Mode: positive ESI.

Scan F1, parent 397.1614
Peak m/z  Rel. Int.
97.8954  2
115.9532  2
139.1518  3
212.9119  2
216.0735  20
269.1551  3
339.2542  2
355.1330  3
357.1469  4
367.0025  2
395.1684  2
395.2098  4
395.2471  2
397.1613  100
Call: Ion formula probably C21H26NaO6+. Retention 5.2 min.

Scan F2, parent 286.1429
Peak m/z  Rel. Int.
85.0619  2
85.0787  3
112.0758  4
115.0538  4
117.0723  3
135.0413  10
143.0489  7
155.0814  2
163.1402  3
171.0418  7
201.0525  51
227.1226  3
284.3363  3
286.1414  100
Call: Ion formula C17H20NO3+; adduct and structure open. This scan alone may not settle the call. Retention 5.1 min.

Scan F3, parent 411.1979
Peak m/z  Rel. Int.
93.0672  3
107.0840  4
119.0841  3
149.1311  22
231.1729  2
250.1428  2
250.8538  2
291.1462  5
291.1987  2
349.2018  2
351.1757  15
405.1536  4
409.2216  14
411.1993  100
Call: Ion formula C19H32NaO8+; adduct and structure open. This scan alone may not settle the call. Retention 5.3 min.

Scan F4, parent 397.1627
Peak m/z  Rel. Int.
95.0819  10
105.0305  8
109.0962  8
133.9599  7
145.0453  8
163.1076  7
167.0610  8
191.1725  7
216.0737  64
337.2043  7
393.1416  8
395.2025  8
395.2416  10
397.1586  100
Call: Ion formula probably C21H26NaO6+. Retention 5.2 min.

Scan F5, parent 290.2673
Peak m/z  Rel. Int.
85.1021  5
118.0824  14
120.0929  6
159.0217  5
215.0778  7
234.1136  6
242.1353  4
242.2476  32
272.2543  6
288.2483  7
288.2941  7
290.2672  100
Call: Ion formula probably C16H36NO3+. This scan alone may not settle the call. Retention 5.0 min.

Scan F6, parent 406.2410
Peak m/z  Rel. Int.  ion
79.0516  4
93.0648  6
107.0831  21
121.0987  11
149.1316  100  C11H17+
150.1366  11
189.1609  8
199.0184  7
209.1512  10
227.1632  5  C13H23O3+
269.1761  17  C18H23NO+•
327.2140  6  C18H31O5+
329.1955  46  C17H29O6+
403.1183  6
Call: Ion formula probably C19H36NO8+. This scan alone may not settle the call. Retention 5.3 min.

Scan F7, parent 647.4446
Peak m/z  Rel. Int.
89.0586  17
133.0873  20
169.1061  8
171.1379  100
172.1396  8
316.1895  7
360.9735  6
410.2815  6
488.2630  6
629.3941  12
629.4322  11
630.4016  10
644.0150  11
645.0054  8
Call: Precursor loses H2O to 629.4322. By mass alone: 171.1379 C10H19O2+, 89.0586 C4H9O2+. Possible markers: 89.0586 (polyethylene glycol unit). Retention 5.1 min.

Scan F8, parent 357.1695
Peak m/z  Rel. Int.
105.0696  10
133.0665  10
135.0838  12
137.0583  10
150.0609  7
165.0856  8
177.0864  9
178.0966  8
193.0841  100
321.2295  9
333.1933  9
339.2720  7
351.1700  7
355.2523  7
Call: Ion formula C21H25O5+; adduct and structure open. This scan alone may not settle the call. Retention 5.2 min.

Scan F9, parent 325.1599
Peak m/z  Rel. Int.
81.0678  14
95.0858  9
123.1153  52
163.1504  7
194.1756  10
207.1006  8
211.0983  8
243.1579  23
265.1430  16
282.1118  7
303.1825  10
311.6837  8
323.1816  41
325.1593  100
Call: Ion formula probably C15H26NaO6+. This scan alone may not settle the call. Retention 5.1 min.

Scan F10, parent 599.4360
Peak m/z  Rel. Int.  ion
103.0851  5
117.0894  29
171.1367  100  C10H19O2+
172.1405  6
175.1324  12  C9H19O3+
233.1727  15  C12H25O4+
291.2170  5  C15H31O5+
301.1673  4
317.1709  6
318.1819  5
585.3823  7
586.3717  4
586.4001  7
597.2839  4
Call: Likely PPG (10), CC(O)COC(C)COC(C)COC(C)COC(C)COC(C)COC(C)COC(C)COC(C)COC(C)CO or a close isomer (C30H62O11, [M+H]+). This scan alone may not settle the call. Retention 5.1 min.
Candidates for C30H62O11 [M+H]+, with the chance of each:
  PPG (10), CC(O)COC(C)COC(C)COC(C)COC(C)COC(C)COC(C)COC(C)COC(C)COC(C)CO (47%)
  CC(O)COC(C)COC(C)COC(C)COC(C)COCC(C)OCC(C)OCC(C)OCC(C)OCC(C)O (18%)
  something else (35%)

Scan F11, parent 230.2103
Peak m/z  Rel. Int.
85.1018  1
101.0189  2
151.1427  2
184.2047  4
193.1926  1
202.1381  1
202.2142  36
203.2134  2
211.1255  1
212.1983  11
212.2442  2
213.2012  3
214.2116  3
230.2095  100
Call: Ion formula C13H28NO2+; adduct and structure open. This scan alone may not settle the call. Retention 5.2 min.

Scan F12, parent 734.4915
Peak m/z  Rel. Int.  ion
89.0584  14
102.0677  5
117.0926  5
133.0848  9  C6H13O3+
171.1366  100  C10H19O2+
172.1411  17
323.6652  5
342.2689  6
343.1270  5
344.1454  6
473.2799  6
591.5773  5
720.4783  7
734.4894  71  C34H72NO15+ precursor
Call: Tentatively CCCCCCCC(=O)OCCOCCOCCOCCOCCOCCOCCOCCOCCOCCOCCOCCOCCO (C34H68O15, [M+NH4]+). Likely class: Fatty Acyls. This scan alone may not settle the call. Retention 5.1 min.
Candidates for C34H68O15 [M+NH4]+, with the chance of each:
  CCCCCCCC(=O)OCCOCCOCCOCCOCCOCCOCCOCCOCCOCCOCCOCCOCCO (69%)
  CCCCC(CC)C(=O)OCCOCCOCCOCCOCCOCCOCCOCCOCCOCCOCCOCCOCCO (3%)
  something else (28%)

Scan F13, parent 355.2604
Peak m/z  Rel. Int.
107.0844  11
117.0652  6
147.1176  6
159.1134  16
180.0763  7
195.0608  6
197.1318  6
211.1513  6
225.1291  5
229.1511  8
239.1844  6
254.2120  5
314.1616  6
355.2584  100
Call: Ion formula probably C22H36NaO2+. Retention 4.8 min.

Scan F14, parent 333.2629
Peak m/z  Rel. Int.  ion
81.0684  17
93.0663  11
95.0829  18
109.1002  16  C8H13+
113.0950  11  C7H13O+
127.1126  25
147.1161  8  C11H15+
149.1340  8
183.1344  8
187.1309  13
201.1458  10
261.2213  15  C18H29O+
279.2311  100  C18H31O2+
280.2336  10
Call: Ion C18H37O5+, likely [M+H]+ of C18H36O5; structure open. Likely class: Fatty Acyls. Retention 4.9 min.
Candidates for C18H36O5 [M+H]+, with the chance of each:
  Isophloionolic acid, O=C(O)CCCCCCCC(O)C(O)CCCCCCCCO (14%)
  something else (86%)

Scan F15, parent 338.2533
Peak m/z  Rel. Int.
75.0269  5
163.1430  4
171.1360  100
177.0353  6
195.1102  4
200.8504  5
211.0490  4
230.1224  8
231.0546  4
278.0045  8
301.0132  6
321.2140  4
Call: Ion formula probably C16H36NO6+. Another ion of the same compound would help confirm this. Much of the strong signal is not assigned to this ion. Retention 4.9 min.

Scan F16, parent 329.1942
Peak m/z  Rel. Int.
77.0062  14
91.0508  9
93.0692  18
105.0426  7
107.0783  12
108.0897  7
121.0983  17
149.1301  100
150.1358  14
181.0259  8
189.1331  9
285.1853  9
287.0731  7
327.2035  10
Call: Ion formula C17H29O6+; adduct and structure open. This scan alone may not settle the call. Much of the strong signal is not assigned to this ion. Retention 5.3 min.

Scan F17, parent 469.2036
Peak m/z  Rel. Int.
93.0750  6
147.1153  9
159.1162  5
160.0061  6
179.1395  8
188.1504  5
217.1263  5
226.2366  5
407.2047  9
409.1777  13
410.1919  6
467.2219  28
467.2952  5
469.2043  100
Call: Ion formula probably C21H34NaO10+. This scan alone may not settle the call. Retention 5.0 min.

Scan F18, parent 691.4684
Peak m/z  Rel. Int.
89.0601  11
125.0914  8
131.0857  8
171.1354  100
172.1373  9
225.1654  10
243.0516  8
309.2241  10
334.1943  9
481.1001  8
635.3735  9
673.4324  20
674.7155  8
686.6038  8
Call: By mass alone: 131.0857 C10H11+, 89.0601 C4H9O2+. Retention 5.1 min.

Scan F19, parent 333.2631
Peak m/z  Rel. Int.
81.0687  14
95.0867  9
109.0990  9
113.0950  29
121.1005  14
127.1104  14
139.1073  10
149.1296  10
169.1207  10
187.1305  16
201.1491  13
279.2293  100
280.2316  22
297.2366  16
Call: Ion formula C18H37O5+; adduct and structure open. This scan alone may not settle the call. Retention 4.9 min.

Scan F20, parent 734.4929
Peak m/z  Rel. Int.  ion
89.0600  14  C4H9O2+
133.0871  8
170.1879  6
171.1371  55  C10H19O2+
172.1413  12
310.1973  5
426.3244  5
487.3001  5
595.3270  6
597.3017  5
687.2728  5
717.4691  7
732.9657  5
734.4869  100  C34H72NO15+ precursor
Call: Tentatively CCCCCCCC(=O)OCCOCCOCCOCCOCCOCCOCCOCCOCCOCCOCCOCCOCCO (C34H68O15, [M+NH4]+). Likely class: Fatty Acyls. This scan alone may not settle the call. Retention 5.1 min.
Candidates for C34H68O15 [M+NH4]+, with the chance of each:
  CCCCCCCC(=O)OCCOCCOCCOCCOCCOCCOCCOCCOCCOCCOCCOCCOCCO (68%)
  CCCCC(CC)C(=O)OCCOCCOCCOCCOCCOCCOCCOCCOCCOCCOCCOCCOCCO (3%)
  something else (29%)

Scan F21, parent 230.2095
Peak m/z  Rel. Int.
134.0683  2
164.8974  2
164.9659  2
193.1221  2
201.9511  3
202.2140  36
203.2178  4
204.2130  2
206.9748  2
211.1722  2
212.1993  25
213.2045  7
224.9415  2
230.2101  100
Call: Precursor loses H2O to 212.1993, CO to 202.2140. Retention 5.3 min.

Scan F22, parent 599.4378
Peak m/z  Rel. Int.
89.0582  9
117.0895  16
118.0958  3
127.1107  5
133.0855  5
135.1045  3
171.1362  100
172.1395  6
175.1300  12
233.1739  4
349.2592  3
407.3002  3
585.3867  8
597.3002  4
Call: Ion formula C30H63O11+; adduct and structure open. This scan alone may not settle the call. Much of the strong signal is not assigned to this ion. Retention 5.1 min.

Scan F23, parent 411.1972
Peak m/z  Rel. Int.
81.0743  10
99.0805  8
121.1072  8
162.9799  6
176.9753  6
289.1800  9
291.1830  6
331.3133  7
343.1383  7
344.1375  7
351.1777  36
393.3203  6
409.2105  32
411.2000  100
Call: Ion formula C19H32NaO8+; adduct and structure open. This scan alone may not settle the call. Retention 5.2 min.

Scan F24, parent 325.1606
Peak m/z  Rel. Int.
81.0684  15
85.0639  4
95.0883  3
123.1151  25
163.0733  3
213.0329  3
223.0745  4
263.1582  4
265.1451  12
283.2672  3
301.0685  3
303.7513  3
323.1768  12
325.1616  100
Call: Ion formula probably C15H26NaO6+. This scan alone may not settle the call. Retention 5.1 min.

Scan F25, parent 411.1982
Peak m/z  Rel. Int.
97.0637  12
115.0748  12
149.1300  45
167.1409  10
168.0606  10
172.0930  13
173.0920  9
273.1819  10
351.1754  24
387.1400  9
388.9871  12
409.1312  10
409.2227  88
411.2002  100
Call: Ion formula C19H32NaO8+; adduct and structure open. This scan alone may not settle the call. Retention 5.3 min.

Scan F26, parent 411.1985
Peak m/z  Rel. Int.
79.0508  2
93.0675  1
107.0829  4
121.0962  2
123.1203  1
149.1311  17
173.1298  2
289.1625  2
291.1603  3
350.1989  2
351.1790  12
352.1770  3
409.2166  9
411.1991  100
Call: Ion C19H32NaO8+, likely [M+Na]+ of C19H32O8; structure open. Retention 5.3 min.

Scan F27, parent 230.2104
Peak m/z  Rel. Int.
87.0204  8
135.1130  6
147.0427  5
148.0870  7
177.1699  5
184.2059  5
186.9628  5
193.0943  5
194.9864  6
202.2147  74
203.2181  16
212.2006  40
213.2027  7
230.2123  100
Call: Ion formula C13H28NO2+; adduct and structure open. This scan alone may not settle the call. Retention 5.3 min.

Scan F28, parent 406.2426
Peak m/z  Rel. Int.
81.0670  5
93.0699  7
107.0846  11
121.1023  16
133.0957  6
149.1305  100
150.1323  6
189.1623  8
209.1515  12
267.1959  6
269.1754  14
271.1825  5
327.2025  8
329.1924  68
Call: Ion formula probably C19H36NO8+. This scan alone may not settle the call. Much of the strong signal is not assigned to this ion. Retention 5.3 min.

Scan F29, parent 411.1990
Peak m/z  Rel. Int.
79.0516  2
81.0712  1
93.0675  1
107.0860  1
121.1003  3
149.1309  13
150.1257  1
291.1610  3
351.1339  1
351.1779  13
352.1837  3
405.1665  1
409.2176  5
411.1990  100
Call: Ion formula C19H32NaO8+; adduct and structure open. This scan alone may not settle the call. Retention 5.3 min.

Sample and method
Organism: Homo sapiens
MS platform: maXis
Study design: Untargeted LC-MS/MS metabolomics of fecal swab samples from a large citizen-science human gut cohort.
Material: feces
Extract: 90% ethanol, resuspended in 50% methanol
Clinical group: unhealthy (not otherwise specified)
Project: AmericanGut3K dataset
Accession: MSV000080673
